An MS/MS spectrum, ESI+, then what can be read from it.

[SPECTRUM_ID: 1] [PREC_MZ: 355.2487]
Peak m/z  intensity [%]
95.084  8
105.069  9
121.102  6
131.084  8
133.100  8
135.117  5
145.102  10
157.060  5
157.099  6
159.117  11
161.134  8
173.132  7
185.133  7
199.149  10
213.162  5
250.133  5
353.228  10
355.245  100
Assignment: Tentative composition C20H35O5+. Estimated probability 0.80. Retention 5.4 min.
Peak assignments: m/z 95.084 C7H11+ | m/z 105.069 C8H9+ | m/z 121.102 C9H13+ | m/z 131.084 C10H11+ | m/z 133.100 C10H13+ | m/z 135.117 C10H15+ | m/z 145.102 C11H13+ | m/z 157.099 C12H13+ | m/z 159.117 C12H15+ | m/z 173.132 C13H17+ | m/z 185.133 C14H17+ | m/z 355.245 precursor

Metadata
Sample origin: Rattus norvegicus
Mass spectrometer: impact
Material: cecal content
Method: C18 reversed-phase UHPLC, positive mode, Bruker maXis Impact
